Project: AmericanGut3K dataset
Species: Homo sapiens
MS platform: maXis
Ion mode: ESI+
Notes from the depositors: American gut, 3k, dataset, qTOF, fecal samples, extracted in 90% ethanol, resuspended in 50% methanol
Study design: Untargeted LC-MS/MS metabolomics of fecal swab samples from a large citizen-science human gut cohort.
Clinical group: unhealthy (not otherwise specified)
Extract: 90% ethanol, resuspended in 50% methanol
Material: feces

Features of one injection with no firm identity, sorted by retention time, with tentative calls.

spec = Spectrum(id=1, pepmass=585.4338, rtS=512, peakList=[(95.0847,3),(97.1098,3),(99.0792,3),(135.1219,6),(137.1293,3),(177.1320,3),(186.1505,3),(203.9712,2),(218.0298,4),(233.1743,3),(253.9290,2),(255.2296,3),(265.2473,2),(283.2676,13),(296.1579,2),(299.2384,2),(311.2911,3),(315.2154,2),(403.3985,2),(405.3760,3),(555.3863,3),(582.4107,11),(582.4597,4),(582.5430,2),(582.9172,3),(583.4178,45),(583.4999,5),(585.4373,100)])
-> Ion formula probably C33H61O8+. This scan alone may not settle the call.

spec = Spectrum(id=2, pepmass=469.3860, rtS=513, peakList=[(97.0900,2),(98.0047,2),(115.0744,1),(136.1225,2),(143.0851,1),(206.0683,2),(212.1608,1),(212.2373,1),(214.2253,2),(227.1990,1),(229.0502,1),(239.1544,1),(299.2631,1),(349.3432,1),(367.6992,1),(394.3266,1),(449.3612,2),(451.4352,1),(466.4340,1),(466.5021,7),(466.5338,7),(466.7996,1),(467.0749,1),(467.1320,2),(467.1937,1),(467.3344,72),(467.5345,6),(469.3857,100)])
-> Ion formula probably C26H54NaO5+. This ion alone may not settle the call.

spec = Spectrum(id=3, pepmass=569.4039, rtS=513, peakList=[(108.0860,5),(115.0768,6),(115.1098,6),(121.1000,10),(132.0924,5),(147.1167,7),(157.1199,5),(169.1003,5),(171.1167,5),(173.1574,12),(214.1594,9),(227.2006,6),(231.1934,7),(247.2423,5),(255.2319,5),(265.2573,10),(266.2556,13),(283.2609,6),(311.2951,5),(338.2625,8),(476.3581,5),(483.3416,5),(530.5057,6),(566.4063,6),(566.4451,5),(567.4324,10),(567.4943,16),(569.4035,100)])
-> Ion formula probably C30H58NaO8+. This scan alone may not settle the call.

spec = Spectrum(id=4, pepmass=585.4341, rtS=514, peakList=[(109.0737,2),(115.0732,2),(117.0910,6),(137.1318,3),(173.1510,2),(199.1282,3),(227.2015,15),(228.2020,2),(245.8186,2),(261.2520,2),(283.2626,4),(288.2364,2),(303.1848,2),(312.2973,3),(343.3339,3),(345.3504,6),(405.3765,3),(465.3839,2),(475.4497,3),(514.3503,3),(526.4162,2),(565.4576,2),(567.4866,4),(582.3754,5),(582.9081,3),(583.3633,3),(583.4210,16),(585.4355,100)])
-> Ion formula probably C33H61O8+. This scan alone may not settle the call.

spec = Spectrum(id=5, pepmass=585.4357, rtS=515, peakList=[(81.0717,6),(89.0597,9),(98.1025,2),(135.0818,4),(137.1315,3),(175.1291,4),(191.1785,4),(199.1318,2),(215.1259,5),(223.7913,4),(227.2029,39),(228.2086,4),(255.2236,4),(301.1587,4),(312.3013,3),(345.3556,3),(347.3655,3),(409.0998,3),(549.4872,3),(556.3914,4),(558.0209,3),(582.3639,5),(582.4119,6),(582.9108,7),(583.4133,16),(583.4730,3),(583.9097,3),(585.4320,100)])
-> Ion formula probably C33H61O8+. This scan alone may not settle the call.

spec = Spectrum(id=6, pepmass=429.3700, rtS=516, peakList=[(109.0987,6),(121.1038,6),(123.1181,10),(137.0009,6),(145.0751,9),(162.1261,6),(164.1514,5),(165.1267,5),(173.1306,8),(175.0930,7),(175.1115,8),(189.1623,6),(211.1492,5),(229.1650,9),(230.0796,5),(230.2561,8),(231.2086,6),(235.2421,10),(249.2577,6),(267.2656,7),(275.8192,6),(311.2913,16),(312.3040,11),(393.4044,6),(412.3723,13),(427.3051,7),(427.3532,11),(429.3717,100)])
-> Ion formula probably C29H49O2+. This scan alone may not settle the call.

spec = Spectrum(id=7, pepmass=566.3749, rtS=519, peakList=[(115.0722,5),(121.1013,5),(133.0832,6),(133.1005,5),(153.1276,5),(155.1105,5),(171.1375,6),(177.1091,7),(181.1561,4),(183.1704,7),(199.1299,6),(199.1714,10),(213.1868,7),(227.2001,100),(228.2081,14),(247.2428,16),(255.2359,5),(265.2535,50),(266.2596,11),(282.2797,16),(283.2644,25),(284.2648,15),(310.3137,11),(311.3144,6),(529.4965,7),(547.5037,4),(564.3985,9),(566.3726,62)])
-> Small ions: 153.1276 C10H17O+, 121.1013 C9H13+. No formula scored well. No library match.

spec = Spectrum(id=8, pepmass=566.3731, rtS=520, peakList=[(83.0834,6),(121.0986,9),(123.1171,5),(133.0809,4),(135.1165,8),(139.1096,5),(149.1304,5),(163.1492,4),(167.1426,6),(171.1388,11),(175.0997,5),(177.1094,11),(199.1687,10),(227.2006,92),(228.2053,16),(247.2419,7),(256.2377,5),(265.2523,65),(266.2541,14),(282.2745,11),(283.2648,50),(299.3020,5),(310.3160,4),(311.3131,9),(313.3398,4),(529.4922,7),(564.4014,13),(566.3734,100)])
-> Small ions: 171.1388 C10H19O2+, 135.1165 C10H15+, 123.1171 C9H15+. No formula scored well. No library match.

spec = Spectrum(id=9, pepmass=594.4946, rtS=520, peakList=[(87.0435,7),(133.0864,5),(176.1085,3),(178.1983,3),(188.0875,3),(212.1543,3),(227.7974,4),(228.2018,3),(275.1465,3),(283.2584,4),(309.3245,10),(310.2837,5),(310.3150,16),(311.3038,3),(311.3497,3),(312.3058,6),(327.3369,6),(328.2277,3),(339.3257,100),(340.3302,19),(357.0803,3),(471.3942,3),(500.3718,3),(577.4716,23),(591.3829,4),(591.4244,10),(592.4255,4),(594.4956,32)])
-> Ion formula probably C32H68NO8+. This ion alone may not settle the call. Much of the strong signal is not assigned to this ion.

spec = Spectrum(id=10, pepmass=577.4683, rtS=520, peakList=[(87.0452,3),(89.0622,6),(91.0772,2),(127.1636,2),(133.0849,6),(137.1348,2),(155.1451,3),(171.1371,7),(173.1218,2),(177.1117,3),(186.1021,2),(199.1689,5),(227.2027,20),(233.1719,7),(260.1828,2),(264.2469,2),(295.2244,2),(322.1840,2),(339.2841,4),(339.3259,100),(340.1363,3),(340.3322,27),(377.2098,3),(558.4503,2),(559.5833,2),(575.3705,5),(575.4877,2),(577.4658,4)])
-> Ion formula probably C32H65O8+. This scan alone may not settle the call. Estimated probability 0.81.
Ranked candidates for C32H64O8 [M+H]+: CCCCCCCCCCCCCCCCCC(=O)OCCCCOCCOCCOCCOCCOCCO, p=0.10 | CCCCCCCCC=CCCCCCCCCOCCOCCOCCOCCOCCOCCOCCO, p=0.03 | something else, p=0.87
Peak formulas, by exact mass: m/z 171.1371 C10H19O2+ | m/z 199.1689 C12H23O2+ | m/z 339.3259 C22H43O2+ | m/z 577.4658 precursor

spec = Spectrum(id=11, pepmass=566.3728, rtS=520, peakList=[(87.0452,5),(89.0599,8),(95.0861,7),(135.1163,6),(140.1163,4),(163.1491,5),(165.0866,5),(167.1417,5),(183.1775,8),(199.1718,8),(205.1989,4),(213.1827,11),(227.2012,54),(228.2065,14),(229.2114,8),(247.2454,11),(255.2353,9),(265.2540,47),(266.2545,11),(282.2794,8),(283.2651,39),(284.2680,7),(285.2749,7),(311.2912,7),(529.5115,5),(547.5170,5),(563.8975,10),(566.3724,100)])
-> Small ions: 135.1163 C10H15+, 95.0861 C7H11+, 89.0599 C4H9O2+. No formula scored well. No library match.

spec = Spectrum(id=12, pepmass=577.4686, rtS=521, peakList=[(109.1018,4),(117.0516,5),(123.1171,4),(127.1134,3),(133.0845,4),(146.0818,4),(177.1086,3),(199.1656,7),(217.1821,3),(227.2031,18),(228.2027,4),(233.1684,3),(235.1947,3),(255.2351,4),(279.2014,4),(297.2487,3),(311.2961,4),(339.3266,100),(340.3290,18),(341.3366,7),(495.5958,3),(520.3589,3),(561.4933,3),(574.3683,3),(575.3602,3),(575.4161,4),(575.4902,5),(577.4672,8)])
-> Ion formula probably C32H65O8+. This scan alone may not settle the call. Estimated probability 0.78.
Ranked candidates for C32H64O8 [M+H]+: CCCCCCCCCCCCCCCCCC(=O)OCCCCOCCOCCOCCOCCOCCO, p=0.14 | CCCCCCCCC=CCCCCCCCCOCCOCCOCCOCCOCCOCCOCCO, p=0.04 | something else, p=0.82
Peak formulas, by exact mass: m/z 109.1018 C8H13+ | m/z 339.3266 C22H43O2+ | m/z 577.4672 precursor

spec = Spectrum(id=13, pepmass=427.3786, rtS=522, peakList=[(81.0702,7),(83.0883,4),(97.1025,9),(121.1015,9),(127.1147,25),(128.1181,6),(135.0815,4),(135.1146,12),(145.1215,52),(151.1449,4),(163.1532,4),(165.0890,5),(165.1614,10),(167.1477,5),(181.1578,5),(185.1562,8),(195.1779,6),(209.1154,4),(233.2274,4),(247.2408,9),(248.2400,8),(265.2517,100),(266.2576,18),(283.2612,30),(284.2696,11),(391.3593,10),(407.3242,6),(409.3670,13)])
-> The ion is C26H51O4+. This scan alone may not settle the call. Estimated probability 0.91.
Peak formulas, by exact mass: m/z 81.0702 C6H9+ | m/z 121.1015 C9H13+ | m/z 145.1215 C8H17O2+ | m/z 181.1578 C12H21O+ | m/z 233.2274 C17H29+ | m/z 265.2517 C18H33O+ | m/z 283.2612 C18H35O2+ | m/z 409.3670 C26H49O3+ (H2O lost)

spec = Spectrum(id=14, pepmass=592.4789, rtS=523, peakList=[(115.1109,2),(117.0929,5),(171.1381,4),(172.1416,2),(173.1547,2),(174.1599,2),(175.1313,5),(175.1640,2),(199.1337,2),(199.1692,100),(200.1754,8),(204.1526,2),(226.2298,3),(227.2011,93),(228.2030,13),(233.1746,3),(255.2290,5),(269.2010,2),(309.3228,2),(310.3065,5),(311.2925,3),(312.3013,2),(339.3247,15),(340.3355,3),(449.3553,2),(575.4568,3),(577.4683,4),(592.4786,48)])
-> Ion formula probably C32H66NO8+. This ion alone may not settle the call. Estimated probability 0.85.
Peak formulas, by exact mass: m/z 171.1381 C10H19O2+ | m/z 199.1692 C12H23O2+ | m/z 227.2011 C14H27O2+ | m/z 339.3247 C22H43O2+ | m/z 592.4786 precursor

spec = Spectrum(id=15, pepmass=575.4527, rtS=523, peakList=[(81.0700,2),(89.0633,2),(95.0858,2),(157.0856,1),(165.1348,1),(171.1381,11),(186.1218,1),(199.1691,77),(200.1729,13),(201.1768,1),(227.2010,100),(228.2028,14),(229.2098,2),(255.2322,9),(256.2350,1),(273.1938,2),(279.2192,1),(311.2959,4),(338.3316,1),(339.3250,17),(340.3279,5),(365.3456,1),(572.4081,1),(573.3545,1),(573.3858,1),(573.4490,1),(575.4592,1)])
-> [M+H]+ of C32H62O8; probably CCCCCCCCCCCC(=O)OCCOCCOCCOCCOCCOC(=O)CCCCCCCCC or a near isomer. Likely class: Glycerolipids. Estimated probability 0.71.
Ranked candidates for C32H62O8 [M+H]+: CCCCCCCCCCCC(=O)OCCOCCOCCOCCOCCOC(=O)CCCCCCCCC, p=0.71 | something else, p=0.29
Peak formulas, by exact mass: m/z 171.1381 C10H19O2+ | m/z 199.1691 C12H23O2+ | m/z 227.2010 C14H27O2+ | m/z 255.2322 C16H31O2+ | m/z 311.2959 C20H39O2+ | m/z 339.3250 C22H43O2+

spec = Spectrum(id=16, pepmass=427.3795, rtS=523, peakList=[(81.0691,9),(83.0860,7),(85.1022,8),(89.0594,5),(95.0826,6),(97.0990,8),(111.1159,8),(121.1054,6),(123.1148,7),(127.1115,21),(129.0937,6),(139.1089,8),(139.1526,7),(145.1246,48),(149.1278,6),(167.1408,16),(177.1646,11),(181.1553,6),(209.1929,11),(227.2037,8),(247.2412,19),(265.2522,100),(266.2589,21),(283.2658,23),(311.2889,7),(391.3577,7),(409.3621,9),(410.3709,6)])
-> The ion is C26H51O4+. This scan alone may not settle the call. Estimated probability 0.91.
Peak formulas, by exact mass: m/z 81.0691 C6H9+ | m/z 83.0860 C6H11+ | m/z 111.1159 C8H15+ | m/z 127.1115 C8H15O+ | m/z 177.1646 C13H21+ | m/z 265.2522 C18H33O+ | m/z 391.3577 C26H47O2+ (2 H2O lost)

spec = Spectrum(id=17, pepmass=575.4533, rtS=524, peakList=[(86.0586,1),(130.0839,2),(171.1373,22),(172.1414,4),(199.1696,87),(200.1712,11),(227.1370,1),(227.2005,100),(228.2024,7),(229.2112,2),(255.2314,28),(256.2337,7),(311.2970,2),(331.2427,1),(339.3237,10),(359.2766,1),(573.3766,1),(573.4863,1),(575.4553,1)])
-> Ion formula probably C32H63O8+. Estimated probability 0.64.
Ranked candidates for C32H62O8 [M+H]+: CCCCCCCCCCCCCC(=O)OCCOCCOCCOCCOCCOC(=O)CCCCCCC (in silico), p=0.16 | something else, p=0.84
Peak formulas, by exact mass: m/z 171.1373 C10H19O2+ | m/z 199.1696 C12H23O2+ | m/z 227.2005 C14H27O2+ | m/z 255.2314 C16H31O2+ | m/z 339.3237 C22H43O2+ | m/z 575.4553 precursor

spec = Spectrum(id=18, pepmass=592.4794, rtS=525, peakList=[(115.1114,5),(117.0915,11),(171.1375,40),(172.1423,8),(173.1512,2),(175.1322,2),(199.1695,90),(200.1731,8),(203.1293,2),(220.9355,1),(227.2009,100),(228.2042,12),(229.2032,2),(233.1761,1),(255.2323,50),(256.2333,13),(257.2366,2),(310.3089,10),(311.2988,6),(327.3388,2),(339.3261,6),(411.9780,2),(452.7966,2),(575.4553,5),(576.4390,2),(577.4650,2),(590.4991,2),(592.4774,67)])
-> Ion formula probably C32H66NO8+. This ion alone may not settle the call. Estimated probability 0.81.
Peak formulas, by exact mass: m/z 115.1114 C7H15O+ | m/z 117.0915 C6H13O2+ | m/z 171.1375 C10H19O2+ | m/z 199.1695 C12H23O2+ | m/z 227.2009 C14H27O2+ | m/z 255.2323 C16H31O2+ | m/z 310.3089 C20H40NO+ | m/z 339.3261 C22H43O2+ | m/z 592.4774 precursor

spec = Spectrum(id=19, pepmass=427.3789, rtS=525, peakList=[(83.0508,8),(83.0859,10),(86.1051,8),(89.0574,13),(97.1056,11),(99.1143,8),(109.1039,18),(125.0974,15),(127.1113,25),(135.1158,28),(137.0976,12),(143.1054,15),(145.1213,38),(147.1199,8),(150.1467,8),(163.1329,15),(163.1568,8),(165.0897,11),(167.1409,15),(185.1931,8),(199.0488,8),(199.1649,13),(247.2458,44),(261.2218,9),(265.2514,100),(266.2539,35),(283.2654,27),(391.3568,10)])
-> Ion formula probably C26H51O4+.
